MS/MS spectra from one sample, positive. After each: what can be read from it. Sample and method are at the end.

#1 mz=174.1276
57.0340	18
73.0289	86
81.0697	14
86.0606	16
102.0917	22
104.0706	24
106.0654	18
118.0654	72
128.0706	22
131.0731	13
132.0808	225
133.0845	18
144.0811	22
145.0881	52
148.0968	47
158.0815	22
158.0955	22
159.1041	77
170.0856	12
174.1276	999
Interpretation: [M+H]+ of C12H15N, probably 2,2,4-Trimethyl-1,2-dihydroquinoline, CC1=CC(C)(C)Nc2ccccc21. Likely class: Quinolines and derivatives. tR 13.5 min.
Peak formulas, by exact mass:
- 174.1276 C12H16N+ (precursor)
- 159.1041 C11H13N+•
- 144.0811 C10H10N+ (loss of C2H6)
- 132.0808 C9H10N+ (loss of C3H6)
- 118.0654 C8H8N+ (loss of C4H8)
- 106.0654 C7H8N+ (loss of C5H8)
- 81.0697 C6H9+ (loss of C6H7N)
Ranked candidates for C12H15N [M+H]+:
- 2,2,4-Trimethyl-1,2-dihydroquinoline, CC1=CC(C)(C)Nc2ccccc21, p=73%
- not listed, p=27%

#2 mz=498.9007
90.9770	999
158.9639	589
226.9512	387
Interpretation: Likely salt cluster ion: C7H3O10F6Na6+. tR 13.5 min.

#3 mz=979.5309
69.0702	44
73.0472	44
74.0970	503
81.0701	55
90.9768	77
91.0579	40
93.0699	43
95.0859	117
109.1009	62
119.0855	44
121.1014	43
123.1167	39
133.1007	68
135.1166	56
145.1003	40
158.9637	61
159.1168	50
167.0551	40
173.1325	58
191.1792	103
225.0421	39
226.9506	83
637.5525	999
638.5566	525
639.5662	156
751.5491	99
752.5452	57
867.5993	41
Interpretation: Fragments with one fitting formula: 109.1009 C8H13+, 95.0859 C7H11+, 81.0701 C6H9+. tR 13.5 min.

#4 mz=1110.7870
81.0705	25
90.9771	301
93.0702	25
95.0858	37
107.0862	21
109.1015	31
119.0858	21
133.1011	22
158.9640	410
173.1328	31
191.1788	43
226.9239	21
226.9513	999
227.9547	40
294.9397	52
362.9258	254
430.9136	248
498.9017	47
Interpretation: Likely salt cluster ion: C16H12O28F6Na15+. tR 13.5 min.

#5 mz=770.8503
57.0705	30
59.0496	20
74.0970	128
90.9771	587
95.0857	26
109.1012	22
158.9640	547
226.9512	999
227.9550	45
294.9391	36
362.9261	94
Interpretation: Likely salt cluster ion: C11H11O22Na12+. A better scan would help confirm this. tR 13.5 min.

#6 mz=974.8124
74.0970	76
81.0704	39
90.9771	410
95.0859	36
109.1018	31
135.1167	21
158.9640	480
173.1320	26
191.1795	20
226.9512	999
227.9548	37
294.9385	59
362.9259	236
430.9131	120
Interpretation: Likely salt cluster ion: C14H10O24F6Na13+. tR 13.5 min.

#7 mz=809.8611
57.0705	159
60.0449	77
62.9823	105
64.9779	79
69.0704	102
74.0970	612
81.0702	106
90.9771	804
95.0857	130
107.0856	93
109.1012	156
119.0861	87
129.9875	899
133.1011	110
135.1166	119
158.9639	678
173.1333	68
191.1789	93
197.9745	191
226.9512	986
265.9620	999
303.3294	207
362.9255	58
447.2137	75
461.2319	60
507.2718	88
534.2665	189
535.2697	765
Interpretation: Fragments with one fitting formula: 109.1012 C8H13+, 107.0856 C8H11+, 95.0857 C7H11+, 81.0702 C6H9+, 69.0704 C5H9+. tR 13.6 min.

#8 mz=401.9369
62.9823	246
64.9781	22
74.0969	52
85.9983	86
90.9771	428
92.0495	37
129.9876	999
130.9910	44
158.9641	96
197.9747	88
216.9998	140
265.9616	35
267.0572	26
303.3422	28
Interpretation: Likely inorganic or metal-containing ion. tR 13.5 min.

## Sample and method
Source given for the study: environmental samples
Acquired on: Q Exactive HF
Preparation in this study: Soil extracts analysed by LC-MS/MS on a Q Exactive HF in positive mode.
This injection: setting: forest; material: forest soil; method: positive mode LC-MS/MS, Q Exactive HF
Study: Tuebingen Forest Soil Meta-Metabolome
Keywords: Soil, Meta-Metabolome
MassIVE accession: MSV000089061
